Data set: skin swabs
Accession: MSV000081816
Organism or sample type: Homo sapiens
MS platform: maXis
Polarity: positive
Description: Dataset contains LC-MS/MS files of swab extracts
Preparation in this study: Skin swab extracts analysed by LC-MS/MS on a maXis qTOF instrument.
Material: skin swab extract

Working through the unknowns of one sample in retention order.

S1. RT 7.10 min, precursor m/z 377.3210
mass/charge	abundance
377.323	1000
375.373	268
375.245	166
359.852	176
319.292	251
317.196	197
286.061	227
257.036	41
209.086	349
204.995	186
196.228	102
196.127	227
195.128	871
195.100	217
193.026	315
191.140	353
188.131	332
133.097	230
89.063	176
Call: Ion formula probably C21H45O5+. This scan alone may not settle the call. Some main peaks are unassigned, so the spectrum may be mixed.

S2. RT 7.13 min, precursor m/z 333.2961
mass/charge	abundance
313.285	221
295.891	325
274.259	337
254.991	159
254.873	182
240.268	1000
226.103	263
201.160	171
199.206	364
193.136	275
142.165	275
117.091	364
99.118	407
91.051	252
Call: Ion formula probably C19H41O4+. This scan alone may not settle the call.

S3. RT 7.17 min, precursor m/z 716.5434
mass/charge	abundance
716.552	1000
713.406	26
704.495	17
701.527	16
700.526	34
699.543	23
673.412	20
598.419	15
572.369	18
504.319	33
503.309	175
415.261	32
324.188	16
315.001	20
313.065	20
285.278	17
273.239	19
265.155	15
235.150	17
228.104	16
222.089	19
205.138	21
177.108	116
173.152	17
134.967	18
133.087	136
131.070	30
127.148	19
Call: Ion formula probably C36H78NO12+. This scan alone may not settle the call. Estimated probability 0.70.
Ranked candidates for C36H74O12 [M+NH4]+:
  CCCCCCCCCCCCCCOCCOCCOCCOCCOCCOCCOCCOCCOCCOCCOCCO, p=13%
  none of these, p=87%
Peak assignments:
  716.552 C36H78NO12+ precursor
  700.526 C35H74NO12+ loss of CH4
  503.309 C22H47O12+
  285.278 C18H37O2+
  273.239 C16H33O3+
  235.150 C18H19+
  228.104 C14H14NO2+
  222.089 C15H12NO+
  173.152 C10H21O2+
  133.087 C6H13O3+
  131.070 C6H11O3+
  127.148 C9H19+

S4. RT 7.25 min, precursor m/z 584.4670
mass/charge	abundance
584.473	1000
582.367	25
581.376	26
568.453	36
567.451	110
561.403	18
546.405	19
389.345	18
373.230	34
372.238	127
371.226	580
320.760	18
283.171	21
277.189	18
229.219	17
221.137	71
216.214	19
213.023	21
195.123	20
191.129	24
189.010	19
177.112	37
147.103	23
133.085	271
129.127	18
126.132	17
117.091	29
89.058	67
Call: Tentatively CCCCCCCCCCCCCCOCCOCCOCCOCCOCCOCCOCCOCCO or a related isomer (C30H62O9, [M+NH4]+). This scan alone may not settle the call. Estimated probability 0.61.
Ranked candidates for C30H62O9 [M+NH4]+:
  CCCCCCCCCCCCCCOCCOCCOCCOCCOCCOCCOCCOCCO, p=61%
  none of these, p=39%
Peak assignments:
  567.451 C30H63O9+ loss of NH3
  371.226 C16H35O9+
  221.137 C10H21O5+
  191.129 C9H19O4+
  177.112 C8H17O4+
  133.085 C6H13O3+
  117.091 C6H13O2+
  89.058 C4H9O2+

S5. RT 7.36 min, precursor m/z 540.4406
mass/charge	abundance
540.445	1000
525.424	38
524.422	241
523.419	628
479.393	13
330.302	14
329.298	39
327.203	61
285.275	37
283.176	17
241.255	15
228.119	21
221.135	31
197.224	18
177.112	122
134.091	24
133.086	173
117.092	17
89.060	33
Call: Tentatively CCCCCCCCCCCCCCOCCOCCOCCOCCOCCOCCOCCO or a related isomer (C28H58O8, [M+NH4]+). Estimated probability 0.64.
Ranked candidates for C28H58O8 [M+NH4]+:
  CCCCCCCCCCCCCCOCCOCCOCCOCCOCCOCCOCCO, p=64%
  none of these, p=36%
Peak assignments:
  540.445 C28H62NO8+ precursor
  523.419 C28H59O8+ loss of NH3
  327.203 C14H31O8+

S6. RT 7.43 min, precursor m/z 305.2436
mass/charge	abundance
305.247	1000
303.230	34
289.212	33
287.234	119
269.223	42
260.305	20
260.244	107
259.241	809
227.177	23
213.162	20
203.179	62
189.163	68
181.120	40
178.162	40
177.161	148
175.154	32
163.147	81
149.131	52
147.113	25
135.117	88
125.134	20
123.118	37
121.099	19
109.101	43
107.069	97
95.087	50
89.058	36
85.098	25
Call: Ion formula probably C20H33O2+. Estimated probability 0.80.
Peak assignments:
  305.247 C20H33O2+ precursor
  287.234 C20H31O+ loss of H2O
  269.223 C20H29+ loss of 2 H2O
  259.241 C19H31+ loss of CH2O2
  203.179 C15H23+
  189.163 C14H21+
  181.120 C11H17O2+
  163.147 C12H19+
  149.131 C11H17+
  135.117 C10H15+
  123.118 C9H15+
  109.101 C8H13+
  95.087 C7H11+

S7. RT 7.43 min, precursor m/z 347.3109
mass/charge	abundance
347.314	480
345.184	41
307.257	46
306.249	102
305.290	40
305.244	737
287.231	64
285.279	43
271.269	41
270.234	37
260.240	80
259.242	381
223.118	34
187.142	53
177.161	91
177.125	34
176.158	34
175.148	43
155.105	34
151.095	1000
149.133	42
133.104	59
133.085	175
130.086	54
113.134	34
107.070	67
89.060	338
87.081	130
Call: Ion C20H43O4+, likely [M+H]+ of C20H42O4; structure open. This scan alone may not settle the call. Estimated probability 0.79.
Ranked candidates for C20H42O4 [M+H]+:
  2-[2-(2-tetradecoxyethoxy)ethoxy]ethanol, CCCCCCCCCCCCCCOCCOCCOCCO, p=31%
  none of these, p=69%
Peak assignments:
  347.314 C20H43O4+ precursor
  285.279 C18H37O2+ loss of C2H6O2
  259.242 C19H31+ loss of CH12O4
  175.148 C13H19+
  151.095 C6H15O4+
  149.133 C11H17+
  107.070 C4H11O3+
  87.081 C5H11O+

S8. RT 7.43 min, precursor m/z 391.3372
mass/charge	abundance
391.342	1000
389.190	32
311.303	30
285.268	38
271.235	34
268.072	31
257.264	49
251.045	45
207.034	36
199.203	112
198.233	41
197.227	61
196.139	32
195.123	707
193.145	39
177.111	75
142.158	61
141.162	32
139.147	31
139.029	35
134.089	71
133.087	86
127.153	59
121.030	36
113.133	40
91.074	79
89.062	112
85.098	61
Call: Ion formula probably C22H47O5+. This scan alone may not settle the call. Estimated probability 0.73.
Ranked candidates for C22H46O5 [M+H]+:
  2-[2-[2-(2-tetradecoxyethoxy)ethoxy]ethoxy]ethanol, CCCCCCCCCCCCCCOCCOCCOCCOCCO, p=19%
  none of these, p=81%
Peak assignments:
  391.342 C22H47O5+ precursor
  197.227 C14H29+
  195.123 C8H19O5+
  193.145 C9H21O4+
  139.147 C10H19+
  113.133 C8H17+
  91.074 C4H11O2+

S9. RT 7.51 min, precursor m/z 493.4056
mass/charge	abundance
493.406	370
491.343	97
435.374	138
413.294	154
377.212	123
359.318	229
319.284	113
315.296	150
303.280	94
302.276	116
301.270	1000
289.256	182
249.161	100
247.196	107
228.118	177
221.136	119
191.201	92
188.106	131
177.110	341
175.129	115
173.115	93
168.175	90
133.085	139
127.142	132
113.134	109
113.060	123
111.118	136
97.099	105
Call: Ion formula probably C27H57O7+. This scan alone may not settle the call. Some main peaks are unassigned, so the spectrum may be mixed.

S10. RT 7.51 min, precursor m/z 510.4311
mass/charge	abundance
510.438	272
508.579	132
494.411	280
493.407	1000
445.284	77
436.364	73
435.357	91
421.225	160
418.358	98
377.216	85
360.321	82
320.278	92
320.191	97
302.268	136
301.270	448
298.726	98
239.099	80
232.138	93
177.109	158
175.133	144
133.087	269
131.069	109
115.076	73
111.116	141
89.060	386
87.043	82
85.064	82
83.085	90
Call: Ion formula probably C27H60NO7+. This scan alone may not settle the call. Estimated probability 0.55.
Ranked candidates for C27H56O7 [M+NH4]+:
  CCCCCCCCCCCCCCCOCCOCCOCCOCCOCCOCCO, p=33%
  none of these, p=67%
Peak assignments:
  510.438 C27H60NO7+ precursor
  493.407 C27H57O7+ loss of NH3
  436.364 C23H50NO6+ loss of C4H10O
  320.278 C17H38NO4+
  175.133 C9H19O3+
  131.069 C6H11O3+
  115.076 C6H11O2+
  111.116 C8H15+
  87.043 C4H7O2+
  85.064 C5H9O+
  83.085 C6H11+

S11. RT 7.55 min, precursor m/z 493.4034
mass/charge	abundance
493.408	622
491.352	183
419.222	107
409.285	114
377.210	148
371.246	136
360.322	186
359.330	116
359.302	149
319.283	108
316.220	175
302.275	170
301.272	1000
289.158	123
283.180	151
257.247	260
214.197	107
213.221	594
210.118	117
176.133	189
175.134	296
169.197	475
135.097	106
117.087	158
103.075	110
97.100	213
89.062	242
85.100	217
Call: By mass alone: 169.197 C12H25+, 97.100 C7H13+, 85.100 C6H13+.

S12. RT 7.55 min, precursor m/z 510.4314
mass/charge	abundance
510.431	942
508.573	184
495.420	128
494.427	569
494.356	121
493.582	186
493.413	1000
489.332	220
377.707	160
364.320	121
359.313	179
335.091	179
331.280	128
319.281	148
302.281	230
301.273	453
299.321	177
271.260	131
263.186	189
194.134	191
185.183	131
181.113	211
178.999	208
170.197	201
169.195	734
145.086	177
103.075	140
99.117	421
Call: Ion formula probably C27H60NO7+. This scan alone may not settle the call.

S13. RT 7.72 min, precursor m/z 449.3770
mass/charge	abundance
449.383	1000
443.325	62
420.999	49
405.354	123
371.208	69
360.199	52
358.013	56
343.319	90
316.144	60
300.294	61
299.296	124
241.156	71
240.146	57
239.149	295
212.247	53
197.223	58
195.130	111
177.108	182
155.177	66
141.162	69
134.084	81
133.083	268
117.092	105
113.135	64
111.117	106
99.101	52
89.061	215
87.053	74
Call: By mass alone: 141.162 C10H21+, 111.117 C8H15+, 89.061 C4H9O2+, 87.053 C3H7N2O+. Often a marker: 89.061 (polyethylene glycol unit); isomers are possible.

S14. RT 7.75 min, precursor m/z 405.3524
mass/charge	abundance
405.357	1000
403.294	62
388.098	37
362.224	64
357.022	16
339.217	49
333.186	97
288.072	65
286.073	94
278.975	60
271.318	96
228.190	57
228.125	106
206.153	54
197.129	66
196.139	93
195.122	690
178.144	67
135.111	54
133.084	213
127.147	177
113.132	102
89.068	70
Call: Ion formula probably C23H49O5+. This scan alone may not settle the call. Estimated probability 0.72.
Ranked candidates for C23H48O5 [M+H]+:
  2-[2-[2-(2-pentadecoxyethoxy)ethoxy]ethoxy]ethanol, CCCCCCCCCCCCCCCOCCOCCOCCOCCO, p=27%
  none of these, p=73%
Peak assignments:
  405.357 C23H49O5+ precursor
  195.122 C8H19O5+
  127.147 C9H19+
  113.132 C8H17+

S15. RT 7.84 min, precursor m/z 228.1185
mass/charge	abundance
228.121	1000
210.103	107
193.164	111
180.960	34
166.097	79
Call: Ion formula probably C9H19NNaO4+. Another ion of the same compound would help confirm this.

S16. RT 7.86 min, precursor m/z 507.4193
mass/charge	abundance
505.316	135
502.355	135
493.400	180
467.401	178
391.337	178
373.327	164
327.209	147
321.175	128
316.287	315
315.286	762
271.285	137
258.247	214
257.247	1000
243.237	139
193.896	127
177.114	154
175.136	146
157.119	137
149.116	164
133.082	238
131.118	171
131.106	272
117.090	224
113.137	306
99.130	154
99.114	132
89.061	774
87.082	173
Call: By mass alone: 149.116 C7H17O3+, 89.061 C4H9O2+. Often a marker: 89.061 (polyethylene glycol unit); isomers are possible.

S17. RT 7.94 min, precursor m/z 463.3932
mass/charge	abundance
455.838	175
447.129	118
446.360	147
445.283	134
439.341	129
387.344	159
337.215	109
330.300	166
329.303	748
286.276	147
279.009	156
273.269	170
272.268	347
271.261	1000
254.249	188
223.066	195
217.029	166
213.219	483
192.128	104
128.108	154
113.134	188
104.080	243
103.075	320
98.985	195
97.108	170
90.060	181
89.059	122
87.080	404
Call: Ion formula probably C26H55O6+. This scan alone may not settle the call. Estimated probability 0.57.
Ranked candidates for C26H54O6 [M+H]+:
  2-[2-[2-[2-(2-hexadecoxyethoxy)ethoxy]ethoxy]ethoxy]ethanol, CCCCCCCCCCCCCCCCOCCOCCOCCOCCOCCO, p=20%
  CCCCCCCCOCCOCCOCCOCCOCCOCCCCCCCC, p=5%
  CCCCCCCCCCOCCOCCOCCOCCOCCOCCCCCC, p=4%
  none of these, p=71%
Peak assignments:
  387.344 C23H47O4+ loss of C3H8O2
  329.303 C20H41O3+
  271.261 C17H35O2+
  213.219 C14H29O+
  113.134 C8H17+
  103.075 C5H11O2+
  87.080 C5H11O+

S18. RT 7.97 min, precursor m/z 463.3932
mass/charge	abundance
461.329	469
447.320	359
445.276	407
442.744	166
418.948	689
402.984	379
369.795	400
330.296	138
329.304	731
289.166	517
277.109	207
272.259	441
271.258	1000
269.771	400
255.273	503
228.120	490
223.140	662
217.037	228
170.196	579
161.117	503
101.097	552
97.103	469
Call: Ion formula probably C26H55O6+. This scan alone may not settle the call. Some main peaks are unassigned, so the spectrum may be mixed.

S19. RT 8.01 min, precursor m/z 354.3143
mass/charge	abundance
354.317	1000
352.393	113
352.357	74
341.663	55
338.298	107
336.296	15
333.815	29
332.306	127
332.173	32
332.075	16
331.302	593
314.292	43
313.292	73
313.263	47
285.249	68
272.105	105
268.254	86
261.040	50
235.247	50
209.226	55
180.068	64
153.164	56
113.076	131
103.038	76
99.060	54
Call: By mass alone: 153.164 C11H21+, 103.038 C4H7O3+.
